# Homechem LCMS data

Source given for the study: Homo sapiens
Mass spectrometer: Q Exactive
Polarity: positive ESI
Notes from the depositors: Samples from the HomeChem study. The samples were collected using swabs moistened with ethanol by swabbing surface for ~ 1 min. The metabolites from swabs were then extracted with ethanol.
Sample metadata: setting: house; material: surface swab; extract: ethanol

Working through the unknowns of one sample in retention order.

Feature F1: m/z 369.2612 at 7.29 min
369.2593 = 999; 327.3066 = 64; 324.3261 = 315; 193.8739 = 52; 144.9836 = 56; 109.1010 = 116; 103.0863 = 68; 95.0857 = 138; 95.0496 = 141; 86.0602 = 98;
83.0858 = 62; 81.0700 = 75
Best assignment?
The ion is C19H38NaO5+. Another ion of the same compound would help confirm this.

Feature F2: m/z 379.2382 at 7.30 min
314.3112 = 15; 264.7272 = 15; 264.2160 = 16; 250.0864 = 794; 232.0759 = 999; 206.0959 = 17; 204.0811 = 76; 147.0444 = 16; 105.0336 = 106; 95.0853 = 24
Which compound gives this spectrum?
Best structure, with high confidence: Octocrylene, CCCCC(CC)COC(=O)C(C#N)=C(c1ccccc1)c1ccccc1 (C24H27NO2, [M+NH4]+).

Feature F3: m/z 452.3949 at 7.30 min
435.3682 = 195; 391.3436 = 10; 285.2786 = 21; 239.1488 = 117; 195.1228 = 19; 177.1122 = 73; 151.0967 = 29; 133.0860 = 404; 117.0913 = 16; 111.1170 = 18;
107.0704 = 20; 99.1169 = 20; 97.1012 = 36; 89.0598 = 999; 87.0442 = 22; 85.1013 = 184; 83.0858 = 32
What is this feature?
Tentatively CCCCCCCCCCCCCCOCCOCCOCCOCCOCCO or a related isomer (C24H50O6, [M+NH4]+). Estimated probability 0.54.
Peak assignments: 85.1013 C6H13+; 239.1488 C10H23O6+; 435.3682 C24H51O6+ loss of NH3
Chance of each structure for C24H50O6 [M+NH4]+: CCCCCCCCCCCCCCOCCOCCOCCOCCOCCO 0.54; not listed 0.46

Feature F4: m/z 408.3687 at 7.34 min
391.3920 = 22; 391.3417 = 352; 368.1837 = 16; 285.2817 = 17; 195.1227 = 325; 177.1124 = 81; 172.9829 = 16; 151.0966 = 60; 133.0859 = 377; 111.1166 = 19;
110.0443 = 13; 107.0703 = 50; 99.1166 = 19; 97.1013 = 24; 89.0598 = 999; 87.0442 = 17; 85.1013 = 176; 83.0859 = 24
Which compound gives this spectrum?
Tentatively 2-[2-[2-(2-tetradecoxyethoxy)ethoxy]ethoxy]ethanol, CCCCCCCCCCCCCCOCCOCCOCCOCCO or a related isomer (C22H46O5, [M+NH4]+). Estimated probability 0.69.
Peak assignments: 85.1013 C6H13+; 107.0703 C4H11O3+; 151.0966 C6H15O4+; 195.1227 C8H19O5+; 391.3417 C22H47O5+ loss of NH3
Chance of each structure for C22H46O5 [M+NH4]+: 2-[2-[2-(2-tetradecoxyethoxy)ethoxy]ethoxy]ethanol, CCCCCCCCCCCCCCOCCOCCOCCOCCO 0.69; not listed 0.31

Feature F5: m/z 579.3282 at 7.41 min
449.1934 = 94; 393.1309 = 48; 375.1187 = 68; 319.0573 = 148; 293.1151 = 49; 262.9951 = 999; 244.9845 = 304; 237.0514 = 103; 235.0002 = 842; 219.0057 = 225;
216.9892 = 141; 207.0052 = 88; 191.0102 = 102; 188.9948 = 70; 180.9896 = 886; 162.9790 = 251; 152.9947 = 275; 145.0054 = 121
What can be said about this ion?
Ion formula probably C28H52O10P+. Estimated probability 0.67.
Peak assignments: 145.0054 C5H6O3P+; 152.9947 C3H6O5P+; 162.9790 C4H4O5P+; 180.9896 C4H6O6P+; 188.9948 C6H6O5P+; 191.0102 C6H8O5P+; 207.0052 C6H8O6P+; 216.9892 C7H6O6P+; 219.0057 C7H8O6P+; 235.0002 C7H8O7P+; 237.0514 C8H14O6P+; 244.9845 C8H6O7P+; 262.9951 C8H8O8P+; 293.1151 C12H22O6P+; 393.1309 C16H26O9P+ loss of C12H26O; 449.1934 C20H34O9P+ loss of C8H18O

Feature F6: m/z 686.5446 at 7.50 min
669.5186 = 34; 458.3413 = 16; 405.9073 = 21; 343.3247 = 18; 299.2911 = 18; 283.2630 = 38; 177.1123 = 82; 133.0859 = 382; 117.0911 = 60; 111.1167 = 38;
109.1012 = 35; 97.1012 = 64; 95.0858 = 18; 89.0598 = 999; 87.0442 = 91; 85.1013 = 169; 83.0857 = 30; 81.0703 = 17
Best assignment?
Tentatively CCCCCCCCCCCCCCCOCCOCCOCCOCCOCCOCCOCCOCCOCCOCCO or a related isomer (C35H72O11, [M+NH4]+). Estimated probability 0.63.
Peak assignments: 85.1013 C6H13+; 87.0442 C4H7O2+; 89.0598 C4H9O2+; 97.1012 C7H13+; 117.0911 C6H13O2+; 133.0859 C6H13O3+; 177.1123 C8H17O4+
Chance of each structure for C35H72O11 [M+NH4]+: CCCCCCCCCCCCCCCOCCOCCOCCOCCOCCOCCOCCOCCOCCOCCO 0.63; not listed 0.37

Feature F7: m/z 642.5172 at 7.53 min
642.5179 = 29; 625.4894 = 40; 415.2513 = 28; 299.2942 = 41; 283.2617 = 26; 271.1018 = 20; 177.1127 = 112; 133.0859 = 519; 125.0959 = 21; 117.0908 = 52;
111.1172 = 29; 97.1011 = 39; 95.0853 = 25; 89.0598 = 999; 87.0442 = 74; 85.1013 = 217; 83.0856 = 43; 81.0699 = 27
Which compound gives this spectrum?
Tentatively CCCCCCCCCCCCCCCOCCOCCOCCOCCOCCOCCOCCOCCOCCO or a related isomer (C33H68O10, [M+NH4]+). Estimated probability 0.50.
Peak assignments: 83.0856 C6H11+; 85.1013 C6H13+; 87.0442 C4H7O2+; 89.0598 C4H9O2+; 117.0908 C6H13O2+; 133.0859 C6H13O3+; 177.1127 C8H17O4+; 299.2942 C19H39O2+; 642.5179 C33H72NO10+ (precursor)
Chance of each structure for C33H68O10 [M+NH4]+: CCCCCCCCCCCCCCCOCCOCCOCCOCCOCCOCCOCCOCCOCCO 0.50; not listed 0.50

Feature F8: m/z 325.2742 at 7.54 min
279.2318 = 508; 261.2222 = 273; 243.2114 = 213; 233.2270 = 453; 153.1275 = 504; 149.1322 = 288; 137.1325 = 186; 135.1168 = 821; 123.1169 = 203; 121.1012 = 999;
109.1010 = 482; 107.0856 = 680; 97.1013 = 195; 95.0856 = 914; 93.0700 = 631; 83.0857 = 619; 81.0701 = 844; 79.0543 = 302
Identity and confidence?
C20H37O3+; most likely C20H36O3 as [M+H]+. No structure assigned. Likely class: Fatty Acyls. Estimated probability 0.99.
Peak assignments: 79.0543 C6H7+; 81.0701 C6H9+; 83.0857 C6H11+; 93.0700 C7H9+; 95.0856 C7H11+; 97.1013 C7H13+; 107.0856 C8H11+; 109.1010 C8H13+; 121.1012 C9H13+; 123.1169 C9H15+; 135.1168 C10H15+ loss of C10H22O3; 137.1325 C10H17+ loss of C10H20O3; 149.1322 C11H17+ loss of C9H20O3; 153.1275 C10H17O+ loss of C10H20O2; 233.2270 C17H29+ loss of C3H8O3; 243.2114 C18H27+ loss of C2H10O3; 261.2222 C18H29O+ loss of C2H8O2; 279.2318 C18H31O2+ loss of C2H6O

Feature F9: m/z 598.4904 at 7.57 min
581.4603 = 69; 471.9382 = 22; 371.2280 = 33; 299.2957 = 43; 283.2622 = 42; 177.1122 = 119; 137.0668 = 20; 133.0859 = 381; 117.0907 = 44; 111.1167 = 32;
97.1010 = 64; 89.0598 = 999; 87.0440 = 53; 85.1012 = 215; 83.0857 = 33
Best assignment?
Tentatively CCCCCCCCCCCCCCCOCCOCCOCCOCCOCCOCCOCCOCCO or a related isomer (C31H64O9, [M+NH4]+). Estimated probability 0.68.
Peak assignments: 85.1012 C6H13+; 87.0440 C4H7O2+; 97.1010 C7H13+; 117.0907 C6H13O2+; 283.2622 C18H35O2+; 581.4603 C31H65O9+ loss of NH3
Chance of each structure for C31H64O9 [M+NH4]+: CCCCCCCCCCCCCCCOCCOCCOCCOCCOCCOCCOCCOCCO 0.68; not listed 0.32

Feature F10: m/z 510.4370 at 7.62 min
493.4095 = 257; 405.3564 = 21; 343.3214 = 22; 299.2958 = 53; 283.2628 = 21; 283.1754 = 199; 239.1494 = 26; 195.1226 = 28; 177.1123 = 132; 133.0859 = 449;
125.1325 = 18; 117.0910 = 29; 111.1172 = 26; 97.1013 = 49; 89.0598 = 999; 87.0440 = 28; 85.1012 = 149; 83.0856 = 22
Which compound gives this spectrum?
Tentatively CCCCCCCCCCCCCCCOCCOCCOCCOCCOCCOCCO or a related isomer (C27H56O7, [M+NH4]+). Estimated probability 0.50.
Peak assignments: 85.1012 C6H13+; 97.1013 C7H13+; 283.1754 C12H27O7+; 493.4095 C27H57O7+ loss of NH3
Chance of each structure for C27H56O7 [M+NH4]+: CCCCCCCCCCCCCCCOCCOCCOCCOCCOCCOCCO 0.50; not listed 0.50

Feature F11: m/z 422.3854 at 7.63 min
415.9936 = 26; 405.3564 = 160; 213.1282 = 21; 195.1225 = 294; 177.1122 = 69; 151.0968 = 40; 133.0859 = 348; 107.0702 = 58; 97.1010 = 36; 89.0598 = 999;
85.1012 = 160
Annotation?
Tentatively 2-[2-[2-(2-pentadecoxyethoxy)ethoxy]ethoxy]ethanol, CCCCCCCCCCCCCCCOCCOCCOCCOCCO or a related isomer (C23H48O5, [M+NH4]+). Likely class: Organooxygen compounds. Estimated probability 0.52.
Peak assignments: 85.1012 C6H13+; 107.0702 C4H11O3+; 151.0968 C6H15O4+; 195.1225 C8H19O5+; 405.3564 C23H49O5+ loss of NH3
Chance of each structure for C23H48O5 [M+NH4]+: 2-[2-[2-(2-pentadecoxyethoxy)ethoxy]ethoxy]ethanol, CCCCCCCCCCCCCCCOCCOCCOCCOCCO 0.52; not listed 0.48

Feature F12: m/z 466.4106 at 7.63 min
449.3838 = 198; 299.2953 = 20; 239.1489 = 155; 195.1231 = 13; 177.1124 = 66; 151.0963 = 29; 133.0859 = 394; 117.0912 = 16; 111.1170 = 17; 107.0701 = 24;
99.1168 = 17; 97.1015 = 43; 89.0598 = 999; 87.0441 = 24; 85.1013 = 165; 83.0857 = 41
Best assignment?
Tentatively CCCCCCCCCCCCCCCOCCOCCOCCOCCOCCO or a related isomer (C25H52O6, [M+NH4]+). Likely class: Organooxygen compounds. Estimated probability 0.54.
Peak assignments: 83.0857 C6H11+; 85.1013 C6H13+; 97.1015 C7H13+; 239.1489 C10H23O6+; 449.3838 C25H53O6+ loss of NH3
Chance of each structure for C25H52O6 [M+NH4]+: CCCCCCCCCCCCCCCOCCOCCOCCOCCOCCO 0.54; not listed 0.46

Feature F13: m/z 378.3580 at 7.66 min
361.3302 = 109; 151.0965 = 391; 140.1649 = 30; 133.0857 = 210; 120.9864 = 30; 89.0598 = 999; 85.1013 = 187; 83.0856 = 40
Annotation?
Tentatively 2-[2-(2-pentadecoxyethoxy)ethoxy]ethanol, CCCCCCCCCCCCCCCOCCOCCOCCO or a related isomer (C21H44O4, [M+NH4]+). Estimated probability 0.66.
Peak assignments: 85.1013 C6H13+; 151.0965 C6H15O4+; 361.3302 C21H45O4+ loss of NH3
Chance of each structure for C21H44O4 [M+NH4]+: 2-[2-(2-pentadecoxyethoxy)ethoxy]ethanol, CCCCCCCCCCCCCCCOCCOCCOCCO 0.66; not listed 0.34

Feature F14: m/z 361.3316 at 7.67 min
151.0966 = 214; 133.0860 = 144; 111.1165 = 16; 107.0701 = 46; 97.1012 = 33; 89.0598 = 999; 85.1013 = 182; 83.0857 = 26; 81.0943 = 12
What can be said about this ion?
[M+H]+ of C21H44O4; probably 2-[2-(2-pentadecoxyethoxy)ethoxy]ethanol, CCCCCCCCCCCCCCCOCCOCCOCCO or a near isomer. Likely class: Organooxygen compounds. Estimated probability 0.74.
Peak assignments: 85.1013 C6H13+; 107.0701 C4H11O3+; 151.0966 C6H15O4+
Chance of each structure for C21H44O4 [M+H]+: 2-[2-(2-pentadecoxyethoxy)ethoxy]ethanol, CCCCCCCCCCCCCCCOCCOCCOCCO 0.74; not listed 0.26

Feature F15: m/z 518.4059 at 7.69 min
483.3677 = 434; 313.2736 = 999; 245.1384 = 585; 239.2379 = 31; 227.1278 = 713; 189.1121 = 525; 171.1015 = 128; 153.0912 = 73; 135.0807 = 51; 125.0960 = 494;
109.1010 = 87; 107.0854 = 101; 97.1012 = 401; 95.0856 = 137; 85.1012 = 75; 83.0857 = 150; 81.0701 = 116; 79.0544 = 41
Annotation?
Ion formula probably C28H56NO7+.
Peak assignments: 79.0544 C6H7+; 81.0701 C6H9+; 83.0857 C6H11+; 85.1012 C6H13+; 95.0856 C7H11+; 97.1012 C7H13+; 107.0854 C8H11+; 109.1010 C8H13+; 125.0960 C8H13O+; 135.0807 C9H11O+; 153.0912 C9H13O2+; 171.1015 C9H15O3+; 189.1121 C9H17O4+; 227.1278 C12H19O4+; 245.1384 C12H21O5+; 313.2736 C19H37O3+; 483.3677 C28H51O6+ loss of H2O + NH3

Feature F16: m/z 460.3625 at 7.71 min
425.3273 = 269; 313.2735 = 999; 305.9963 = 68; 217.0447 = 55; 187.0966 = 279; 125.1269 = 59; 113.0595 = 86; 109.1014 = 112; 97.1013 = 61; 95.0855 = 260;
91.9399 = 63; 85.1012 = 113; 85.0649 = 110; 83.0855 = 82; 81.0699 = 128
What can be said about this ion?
Ion formula probably C25H50NO6+. Estimated probability 0.51.
Peak assignments: 81.0699 C6H9+; 83.0855 C6H11+; 85.0649 C5H9O+; 85.1012 C6H13+; 95.0855 C7H11+; 97.1013 C7H13+; 109.1014 C8H13+; 113.0595 C6H9O2+; 187.0966 C9H15O4+; 313.2735 C19H37O3+ loss of C6H13NO3; 425.3273 C25H45O5+ loss of H2O + NH3

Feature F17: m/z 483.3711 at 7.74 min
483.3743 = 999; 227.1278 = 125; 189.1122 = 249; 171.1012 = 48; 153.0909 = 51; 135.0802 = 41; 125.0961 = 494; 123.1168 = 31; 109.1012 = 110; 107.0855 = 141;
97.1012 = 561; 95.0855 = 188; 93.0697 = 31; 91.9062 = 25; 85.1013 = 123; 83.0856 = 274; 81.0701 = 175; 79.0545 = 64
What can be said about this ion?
Small ions: 135.0802 C9H11O+, 125.0961 C8H13O+, 123.1168 C9H15+, 109.1012 C8H13+, 107.0855 C8H11+, 97.1012 C7H13+, 95.0855 C7H11+, 93.0697 C7H9+, 85.1013 C6H13+, 83.0856 C6H11+, 81.0701 C6H9+, 79.0545 C6H7+.

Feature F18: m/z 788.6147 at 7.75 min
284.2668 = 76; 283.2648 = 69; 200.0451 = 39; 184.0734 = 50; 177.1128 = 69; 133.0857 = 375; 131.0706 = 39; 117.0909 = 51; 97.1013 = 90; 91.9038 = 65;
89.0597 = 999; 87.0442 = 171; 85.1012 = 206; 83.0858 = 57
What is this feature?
Small ions: 133.0857 C6H13O3+, 117.0909 C6H13O2+, 97.1013 C7H13+, 89.0597 C4H9O2+, 87.0442 C4H7O2+, 85.1012 C6H13+, 83.0858 C6H11+. Possible markers: 133.0857 (polyethylene glycol unit), 89.0597 (polyethylene glycol unit).

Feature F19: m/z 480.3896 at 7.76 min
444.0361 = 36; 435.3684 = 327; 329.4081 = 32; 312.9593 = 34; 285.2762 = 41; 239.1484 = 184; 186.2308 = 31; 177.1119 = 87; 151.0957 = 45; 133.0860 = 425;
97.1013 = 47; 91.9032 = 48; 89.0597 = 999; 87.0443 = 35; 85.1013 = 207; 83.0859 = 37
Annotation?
Ion formula probably C25H54NO7+. Estimated probability 0.66.
Peak assignments: 85.1013 C6H13+; 97.1013 C7H13+; 151.0957 C6H15O4+; 239.1484 C10H23O6+; 435.3684 C24H51O6+ loss of CH3NO

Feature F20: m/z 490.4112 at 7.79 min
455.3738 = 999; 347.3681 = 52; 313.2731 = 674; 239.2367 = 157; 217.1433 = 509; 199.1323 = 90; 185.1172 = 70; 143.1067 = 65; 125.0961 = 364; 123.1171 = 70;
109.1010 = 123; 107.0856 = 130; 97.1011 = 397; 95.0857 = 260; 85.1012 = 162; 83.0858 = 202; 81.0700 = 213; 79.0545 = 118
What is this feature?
Ion formula probably C27H56NO6+.
Peak assignments: 79.0545 C6H7+; 81.0700 C6H9+; 83.0858 C6H11+; 85.1012 C6H13+; 95.0857 C7H11+; 97.1011 C7H13+; 107.0856 C8H11+; 109.1010 C8H13+; 123.1171 C9H15+; 125.0961 C8H13O+; 143.1067 C8H15O2+; 185.1172 C10H17O3+; 199.1323 C11H19O3+; 217.1433 C11H21O4+; 239.2367 C16H31O+; 313.2731 C19H37O3+ loss of C8H19NO3; 347.3681 C25H47+ loss of C2H9NO6; 455.3738 C27H51O5+ loss of H2O + NH3

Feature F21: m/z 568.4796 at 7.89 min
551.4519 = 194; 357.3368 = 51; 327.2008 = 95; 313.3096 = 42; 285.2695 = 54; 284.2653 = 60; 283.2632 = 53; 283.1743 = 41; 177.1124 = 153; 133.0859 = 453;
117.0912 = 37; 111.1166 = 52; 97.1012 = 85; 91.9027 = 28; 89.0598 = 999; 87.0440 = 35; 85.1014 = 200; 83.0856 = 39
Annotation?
Tentatively CCCCCCCCCCCCCCCCOCCOCCOCCOCCOCCOCCOCCO or a related isomer (C30H62O8, [M+NH4]+). Likely class: Organooxygen compounds. Estimated probability 0.70.
Peak assignments: 85.1014 C6H13+; 97.1012 C7H13+; 111.1166 C8H15+; 283.1743 C12H27O7+; 283.2632 C18H35O2+; 327.2008 C14H31O8+; 551.4519 C30H63O8+ loss of NH3
Chance of each structure for C30H62O8 [M+NH4]+: CCCCCCCCCCCCCCCCOCCOCCOCCOCCOCCOCCOCCO 0.70; not listed 0.30

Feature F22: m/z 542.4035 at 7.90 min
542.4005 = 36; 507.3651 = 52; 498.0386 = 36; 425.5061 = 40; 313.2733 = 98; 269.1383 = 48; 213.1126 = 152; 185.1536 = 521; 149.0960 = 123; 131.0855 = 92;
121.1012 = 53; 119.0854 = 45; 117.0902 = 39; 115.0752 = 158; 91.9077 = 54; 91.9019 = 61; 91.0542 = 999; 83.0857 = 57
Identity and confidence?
Formula candidates: C30H56NO7+ (76% of fragment height). Small ions: 149.0960 C10H13O+, 131.0855 C10H11+, 121.1012 C9H13+, 115.0752 C6H11O2+, 91.0542 C7H7+, 83.0857 C6H11+. Possible markers: 91.0542 (benzyl or tropylium).

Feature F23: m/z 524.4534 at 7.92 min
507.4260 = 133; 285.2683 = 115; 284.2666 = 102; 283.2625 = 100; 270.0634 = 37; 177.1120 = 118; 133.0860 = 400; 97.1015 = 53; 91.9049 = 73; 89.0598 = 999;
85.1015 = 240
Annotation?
Tentatively CCCCCCCCCCCCCCCCOCCOCCOCCOCCOCCOCCO or a related isomer (C28H58O7, [M+NH4]+). Estimated probability 0.54.
Peak assignments: 85.1015 C6H13+; 97.1015 C7H13+; 283.2625 C18H35O2+; 507.4260 C28H59O7+ loss of NH3
Chance of each structure for C28H58O7 [M+NH4]+: CCCCCCCCCCCCCCCCOCCOCCOCCOCCOCCOCCO 0.54; not listed 0.46

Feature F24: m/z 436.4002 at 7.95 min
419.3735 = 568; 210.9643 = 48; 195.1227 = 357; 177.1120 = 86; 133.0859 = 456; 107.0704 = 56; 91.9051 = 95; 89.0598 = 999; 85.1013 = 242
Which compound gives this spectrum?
[M+NH4]+ of C24H50O5; probably 2-[2-[2-(2-hexadecoxyethoxy)ethoxy]ethoxy]ethanol, CCCCCCCCCCCCCCCCOCCOCCOCCOCCO or a near isomer. Estimated probability 0.72.
Peak assignments: 85.1013 C6H13+; 107.0704 C4H11O3+; 195.1227 C8H19O5+; 419.3735 C24H51O5+ loss of NH3
Chance of each structure for C24H50O5 [M+NH4]+: 2-[2-[2-(2-hexadecoxyethoxy)ethoxy]ethoxy]ethanol, CCCCCCCCCCCCCCCCOCCOCCOCCOCCO 0.72; not listed 0.28

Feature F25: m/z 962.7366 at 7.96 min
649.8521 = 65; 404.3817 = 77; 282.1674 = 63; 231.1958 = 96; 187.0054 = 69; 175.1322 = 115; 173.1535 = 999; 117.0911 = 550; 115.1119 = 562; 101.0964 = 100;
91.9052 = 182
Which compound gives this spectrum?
Ion formula probably C49H104NO16+. Estimated probability 0.50.
Peak assignments: 101.0964 C6H13O+; 115.1119 C7H15O+; 117.0911 C6H13O2+; 173.1535 C10H21O2+; 175.1322 C9H19O3+; 231.1958 C13H27O3+
Chance of each structure for C49H100O16 [M+NH4]+: CCCCOCC(C)OCC(C)OCC(C)OCC(C)OCC(C)OCC(C)OCC(C)OCC(C)OCC(C)OCC(C)OCC(C)OCC(C)OCC(C)OCC(C)OCC(C)O (in silico) 0.13; not listed 0.87
